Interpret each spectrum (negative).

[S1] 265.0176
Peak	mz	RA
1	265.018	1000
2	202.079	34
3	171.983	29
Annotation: Likely formula C12H10O5S ([M-H]-, ion C12H9O5S-).

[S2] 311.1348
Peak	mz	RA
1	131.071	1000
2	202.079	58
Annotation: Ion formula probably C12H23O9-.
Peak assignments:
131.071 C6H11O3-

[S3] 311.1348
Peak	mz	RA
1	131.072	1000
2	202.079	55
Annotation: Ion formula probably C12H23O9-.
Peak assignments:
131.072 C6H11O3-

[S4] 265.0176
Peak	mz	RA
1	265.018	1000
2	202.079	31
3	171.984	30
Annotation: Likely formula C12H10O5S ([M-H]-, ion C12H9O5S-).

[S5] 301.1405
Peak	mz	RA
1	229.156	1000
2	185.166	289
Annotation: Likely formula C13H22N2O6 ([M-H]-, ion C13H21N2O6-). Likely class: Carboxylic acids and derivatives.
Peak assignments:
185.166 C10H21N2O-
229.156 C11H21N2O3-

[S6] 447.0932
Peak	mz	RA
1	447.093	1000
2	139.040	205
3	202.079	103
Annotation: Ion formula probably C21H19O11-.
Peak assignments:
139.040 C7H7O3-
447.093 precursor

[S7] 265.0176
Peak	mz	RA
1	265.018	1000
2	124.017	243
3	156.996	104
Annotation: Likely formula C12H10O5S ([M-H]-, ion C12H9O5S-). A better scan would help confirm this.
Peak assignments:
124.017 C6H4O3-•
156.996 C6H5O3S-
265.018 precursor
Chance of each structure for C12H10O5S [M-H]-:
4-(4-hydroxyphenyl)sulfonylbenzene-1,2-diol, O=S(=O)(c1ccc(O)cc1)c1ccc(O)c(O)c1 (in silico) (12%)
O=S(=O)(c1cccc(O)c1)c1ccc(O)c(O)c1 (in silico) (5%)
not listed (83%)

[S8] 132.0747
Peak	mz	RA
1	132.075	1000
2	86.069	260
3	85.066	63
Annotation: Composition C6H11O3-; not identified further. What was isolated is the M+1 isotope of that ion.

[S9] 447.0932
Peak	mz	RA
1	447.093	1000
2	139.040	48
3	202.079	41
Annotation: Ion formula probably C21H19O11-.
Peak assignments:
139.040 C7H7O3-
447.093 precursor

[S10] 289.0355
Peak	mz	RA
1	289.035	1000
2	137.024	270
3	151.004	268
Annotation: Composition C14H9O7-; not identified further.
Peak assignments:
137.024 C7H5O3-
289.035 precursor

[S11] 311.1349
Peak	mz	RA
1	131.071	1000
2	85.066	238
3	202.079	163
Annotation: Ion formula probably C12H23O9-.
Peak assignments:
85.066 C5H9O-
131.071 C6H11O3-

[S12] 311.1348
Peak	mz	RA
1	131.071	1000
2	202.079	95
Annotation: Ion formula probably C12H23O9-.
Peak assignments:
131.071 C6H11O3-

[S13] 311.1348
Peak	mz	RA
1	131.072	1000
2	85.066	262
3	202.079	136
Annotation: Ion formula probably C12H23O9-.
Peak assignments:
85.066 C5H9O-
131.072 C6H11O3-

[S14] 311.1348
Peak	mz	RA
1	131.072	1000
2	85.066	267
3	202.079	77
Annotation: Ion formula probably C12H23O9-.
Peak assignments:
85.066 C5H9O-
131.072 C6H11O3-

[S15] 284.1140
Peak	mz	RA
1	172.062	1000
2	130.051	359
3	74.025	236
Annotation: Likely formula C12H17NO4 ([M+HCOO]-, ion C13H18NO6-).
Peak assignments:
74.025 C2H4NO2-
130.051 C5H8NO3-
172.062 C7H10NO4-
Chance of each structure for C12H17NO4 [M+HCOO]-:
benzyl N-[(2S)-1,4-dihydroxybutan-2-yl]carbamate, O=C(NC(CO)CCO)OCc1ccccc1 (44%)
benzyl N-[(2R,3R)-1,3-dihydroxybutan-2-yl]carbamate, CC(O)C(CO)NC(=O)OCc1ccccc1 (5%)
not listed (51%)

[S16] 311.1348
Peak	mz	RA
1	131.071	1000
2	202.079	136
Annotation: Ion formula probably C12H23O9-.
Peak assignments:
131.071 C6H11O3-

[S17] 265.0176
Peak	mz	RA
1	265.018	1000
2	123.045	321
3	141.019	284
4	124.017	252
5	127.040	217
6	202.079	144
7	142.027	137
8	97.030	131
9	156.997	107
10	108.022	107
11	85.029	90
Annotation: Likely formula C12H10O5S ([M-H]-, ion C12H9O5S-). A better scan would help confirm this.
Peak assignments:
85.029 C4H5O2-
97.030 C5H5O2-
108.022 C6H4O2-•
124.017 C6H4O3-•
141.019 C6H5O4-
142.027 C6H6O4-•
156.997 C6H5O3S-
265.018 precursor
Chance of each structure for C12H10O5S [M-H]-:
5-(benzenesulfonyl)benzene-1,2,3-triol, O=S(=O)(c1ccccc1)c1cc(O)c(O)c(O)c1 (9%)
2-(benzenesulfonyl)benzene-1,3,5-triol, O=S(=O)(c1ccccc1)c1c(O)cc(O)cc1O (6%)
(3,5-dihydroxyphenyl) benzenesulfonate, O=S(=O)(Oc1cc(O)cc(O)c1)c1ccccc1 (5%)
4-(benzenesulfonyl)benzene-1,2,3-triol, O=S(=O)(c1ccccc1)c1ccc(O)c(O)c1O (4%)
not listed (76%)

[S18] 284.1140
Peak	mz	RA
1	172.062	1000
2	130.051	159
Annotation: Ion formula probably C13H18NO6-.
Peak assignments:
130.051 C5H8NO3-
172.062 C7H10NO4-

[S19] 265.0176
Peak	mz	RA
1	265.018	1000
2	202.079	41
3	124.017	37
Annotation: Likely formula C12H10O5S ([M-H]-, ion C12H9O5S-).

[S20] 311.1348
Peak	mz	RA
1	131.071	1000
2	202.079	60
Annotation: Ion formula probably C12H23O9-.
Peak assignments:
131.071 C6H11O3-

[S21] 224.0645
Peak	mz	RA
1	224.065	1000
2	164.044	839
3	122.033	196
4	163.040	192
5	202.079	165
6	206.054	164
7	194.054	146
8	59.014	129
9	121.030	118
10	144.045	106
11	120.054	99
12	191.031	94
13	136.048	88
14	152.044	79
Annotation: Composition C11H11O5-; not identified further. What was isolated is the M+1 isotope of that ion.

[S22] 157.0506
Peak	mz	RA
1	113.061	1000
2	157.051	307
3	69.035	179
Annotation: Likely formula C7H10O4 ([M-H]-, ion C7H9O4-).
Peak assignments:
69.035 C4H5O-
113.061 C6H9O2-
157.051 precursor
Chance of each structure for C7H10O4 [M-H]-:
4,5-dimethyl-2-oxooxolane-3-carboxylic acid, CC1OC(=O)C(C(=O)O)C1C (10%)
2,3-dimethyl-5-oxooxolane-3-carboxylic acid, CC1OC(=O)CC1(C)C(=O)O (5%)
2,4-dimethyl-5-oxotetrahydrofuran-3-carboxylic acid, CC1OC(=O)C(C)C1C(=O)O (5%)
3,5-dimethyl-2-oxooxolane-3-carboxylic acid, CC1CC(C)(C(=O)O)C(=O)O1 (3%)
not listed (77%)

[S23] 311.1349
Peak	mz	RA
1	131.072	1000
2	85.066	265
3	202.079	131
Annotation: Ion formula probably C12H23O9-.
Peak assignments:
85.066 C5H9O-
131.072 C6H11O3-

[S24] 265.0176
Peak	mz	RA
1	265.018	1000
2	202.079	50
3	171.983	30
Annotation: Likely formula C12H10O5S ([M-H]-, ion C12H9O5S-).

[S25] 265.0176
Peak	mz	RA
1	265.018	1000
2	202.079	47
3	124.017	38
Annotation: Likely formula C12H10O5S ([M-H]-, ion C12H9O5S-).
